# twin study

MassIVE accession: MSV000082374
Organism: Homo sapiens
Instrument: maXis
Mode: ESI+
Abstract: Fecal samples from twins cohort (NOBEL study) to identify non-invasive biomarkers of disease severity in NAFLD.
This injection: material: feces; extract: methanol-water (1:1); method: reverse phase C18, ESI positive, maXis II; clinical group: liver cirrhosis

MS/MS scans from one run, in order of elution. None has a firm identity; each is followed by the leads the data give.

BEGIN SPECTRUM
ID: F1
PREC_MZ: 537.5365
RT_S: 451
81.0699 = 2 | 109.0996 = 3 | 123.0439 = 3 | 123.1153 = 2 | 194.1101 = 3 | 219.2093 = 3 | 256.2518 = 3 | 271.1320 = 2
281.2937 = 42 C18H37N2+ | 281.7316 = 2 | 282.2798 = 100 C18H36NO+ | 283.2838 = 28 | 295.1112 = 4 | 295.1403 = 3 | 298.7810 = 2 | 299.3026 = 81 C18H39N2O+
300.3057 = 24 | 311.3104 = 2 | 328.3358 = 3 | 343.2147 = 2 | 351.1722 = 2 | 519.5394 = 3 | 523.2818 = 2 | 534.4158 = 3
535.4257 = 2 | 535.4495 = 3 | 537.5361 = 78 C34H69N2O2+ (precursor)
END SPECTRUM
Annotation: [M+H]+ of C34H68N2O2; a weak lead is N-[2-(hexadecanoylamino)ethyl]hexadecanamide, CCCCCCCCCCCCCCCC(=O)NCCNC(=O)CCCCCCCCCCCCCCC or something close to it. Confidence 0.65.
Structure candidates for C34H68N2O2 [M+H]+, most likely first: 0.65 N-[2-(hexadecanoylamino)ethyl]hexadecanamide, CCCCCCCCCCCCCCCC(=O)NCCNC(=O)CCCCCCCCCCCCCCC | 0.35 not listed

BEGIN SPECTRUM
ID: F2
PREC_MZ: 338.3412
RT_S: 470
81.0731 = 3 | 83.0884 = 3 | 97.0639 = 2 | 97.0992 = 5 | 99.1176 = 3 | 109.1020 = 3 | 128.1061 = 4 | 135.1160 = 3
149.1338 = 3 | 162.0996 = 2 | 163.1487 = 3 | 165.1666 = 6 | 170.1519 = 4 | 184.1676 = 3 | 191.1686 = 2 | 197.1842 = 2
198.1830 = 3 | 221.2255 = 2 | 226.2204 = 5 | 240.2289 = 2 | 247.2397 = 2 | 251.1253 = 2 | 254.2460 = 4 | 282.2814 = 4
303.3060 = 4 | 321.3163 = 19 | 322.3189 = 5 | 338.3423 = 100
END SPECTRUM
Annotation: Tentative composition C22H44NO+. A better scan would help confirm this.

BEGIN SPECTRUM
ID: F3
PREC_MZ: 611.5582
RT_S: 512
81.0688 = 10 C6H9+ | 83.0837 = 11 | 95.0851 = 17 C7H11+ | 97.0879 = 6 | 123.1151 = 14 | 125.0968 = 6 | 125.1316 = 5 C9H17+ | 139.1147 = 9
143.1031 = 5 | 153.1278 = 7 C10H17O+ | 167.1482 = 10 | 171.1358 = 6 | 191.1825 = 7 | 213.1831 = 9 C13H25O2+ | 227.2022 = 8 | 247.2399 = 28 C18H31+
248.2449 = 6 | 265.2531 = 71 C18H33O+ | 281.2423 = 11 | 283.2616 = 79 C18H35O2+ | 284.2682 = 6 | 299.2581 = 36 C18H35O3+ | 300.2661 = 10 | 311.2943 = 100 C20H39O2+
312.2953 = 24 | 323.1827 = 7 | 609.3431 = 6 | 609.5040 = 9
END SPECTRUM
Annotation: Tentative composition C38H75O5+. Confidence 0.54.
Structure candidates for C38H74O5 [M+H]+, most likely first: 0.15 (18-ethoxy-18-oxooctadecan-7-yl) 12-hydroxyoctadecanoate, CCCCCCC(O)CCCCCCCCCCC(=O)OC(CCCCCC)CCCCCCCCCCC(=O)OCC | 0.08 2-(2-hexadecanoyloxyethoxy)ethyl octadecanoate, CCCCCCCCCCCCCCCCCC(=O)OCCOCCOC(=O)CCCCCCCCCCCCCCC | 0.77 not listed

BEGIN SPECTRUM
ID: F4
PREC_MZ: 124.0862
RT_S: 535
83.0607 = 5 C4H7N2+ (loss of C2H3N) | 106.0635 = 3 | 124.0861 = 100 C6H10N3+ (precursor)
END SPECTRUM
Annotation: Ion formula C6H10N3+; adduct and structure open. A better scan would help confirm this. Confidence 0.95.

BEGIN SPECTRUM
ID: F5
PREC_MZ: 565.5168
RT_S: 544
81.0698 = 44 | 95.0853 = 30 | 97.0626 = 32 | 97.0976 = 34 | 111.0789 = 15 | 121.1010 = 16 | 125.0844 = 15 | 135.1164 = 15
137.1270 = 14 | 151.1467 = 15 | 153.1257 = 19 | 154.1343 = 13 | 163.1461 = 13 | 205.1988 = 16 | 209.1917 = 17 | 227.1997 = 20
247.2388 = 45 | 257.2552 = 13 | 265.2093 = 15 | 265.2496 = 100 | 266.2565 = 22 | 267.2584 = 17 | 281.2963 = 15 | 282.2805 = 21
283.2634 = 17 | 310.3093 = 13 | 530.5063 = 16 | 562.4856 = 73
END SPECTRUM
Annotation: Ion formula C36H69O4+; adduct and structure open. Much of the strong signal is not assigned to this ion.

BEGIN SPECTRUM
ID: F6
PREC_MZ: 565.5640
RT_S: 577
93.0678 = 3 | 193.0822 = 2 | 264.2856 = 2 | 281.2941 = 29 C18H37N2+ | 282.2792 = 79 C18H36NO+ | 283.2812 = 9 | 298.2654 = 2 | 299.3048 = 37 C18H39N2O+
300.3074 = 14 | 309.3249 = 26 C20H41N2+ | 310.3102 = 71 C20H40NO+ | 311.3144 = 18 | 312.3164 = 2 | 327.3378 = 45 C20H43N2O+ | 328.3435 = 7 | 547.5519 = 5 C36H71N2O+ (loss of H2O)
548.5657 = 2 | 561.1827 = 2 | 562.3170 = 2 | 563.5411 = 2 | 565.5668 = 100 C36H73N2O2+ (precursor)
END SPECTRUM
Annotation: [M+H]+ of C36H72N2O2; probably N-[2-(hexadecanoylamino)ethyl]octadecanamide, CCCCCCCCCCCCCCCCCC(=O)NCCNC(=O)CCCCCCCCCCCCCCC or a near isomer. Confidence 0.72.
Structure candidates for C36H72N2O2 [M+H]+, most likely first: 0.72 N-[2-(hexadecanoylamino)ethyl]octadecanamide, CCCCCCCCCCCCCCCCCC(=O)NCCNC(=O)CCCCCCCCCCCCCCC | 0.28 not listed

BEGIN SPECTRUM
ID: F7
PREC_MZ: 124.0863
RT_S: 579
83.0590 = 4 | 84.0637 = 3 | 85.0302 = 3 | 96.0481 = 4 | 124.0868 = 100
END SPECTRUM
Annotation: Ion formula C6H10N3+; adduct and structure open. A better scan would help confirm this.

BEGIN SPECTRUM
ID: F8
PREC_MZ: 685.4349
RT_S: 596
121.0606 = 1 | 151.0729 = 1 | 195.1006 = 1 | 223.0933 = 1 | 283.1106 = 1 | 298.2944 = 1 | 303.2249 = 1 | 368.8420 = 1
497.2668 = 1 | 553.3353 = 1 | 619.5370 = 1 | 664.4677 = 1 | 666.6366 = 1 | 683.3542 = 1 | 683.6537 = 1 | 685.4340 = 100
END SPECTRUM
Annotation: Ion formula C42H63NaO4P+; adduct and structure open. This ion alone may not settle the call.

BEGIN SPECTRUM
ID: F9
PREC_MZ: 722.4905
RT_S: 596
193.0764 = 4 | 195.1044 = 6 | 251.0448 = 14 C12H12O4P+ | 252.0493 = 5 | 327.0772 = 47 | 328.0745 = 6 | 363.1540 = 4 | 363.1824 = 8
383.1443 = 19 | 383.1857 = 5 | 384.1412 = 15 | 425.3564 = 6 | 439.2024 = 94 C26H32O4P+ | 440.2089 = 31 C26H33O4P+• | 495.2617 = 52 C30H40O4P+ | 496.2683 = 38
497.2752 = 7 | 551.3299 = 26 C34H48O4P+ | 607.3952 = 14 | 608.3433 = 4 | 608.3965 = 18 | 663.4515 = 55 C42H64O4P+ (loss of C2H5NO) | 664.3697 = 8 | 664.4597 = 22 C42H65O4P+•
665.4661 = 10 C42H66O4P+ (loss of C2H3NO) | 685.4351 = 100 | 686.4341 = 19 | 720.0577 = 4
END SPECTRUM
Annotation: Tentative composition C44H69NO5P+. Confidence 0.58.

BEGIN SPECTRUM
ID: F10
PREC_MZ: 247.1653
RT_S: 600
80.9477 = 4 | 83.0597 = 4 C4H7N2+ | 99.0892 = 4 | 124.0866 = 100 C6H10N3+ | 125.0964 = 15 | 148.0863 = 14 C8H10N3+ (loss of C4H9N3) | 165.1104 = 9 | 184.9830 = 6
207.1316 = 4 | 247.1674 = 6 C12H19N6+ (precursor)
END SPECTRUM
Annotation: Tentative composition C12H19N6+. Confidence 0.74.

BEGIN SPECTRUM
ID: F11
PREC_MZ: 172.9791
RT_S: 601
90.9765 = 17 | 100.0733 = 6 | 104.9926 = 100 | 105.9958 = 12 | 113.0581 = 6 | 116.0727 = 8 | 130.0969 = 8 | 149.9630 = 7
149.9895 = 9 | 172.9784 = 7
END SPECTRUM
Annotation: Likely salt cluster ion: C3H4O4Na3+. Confidence 0.97.
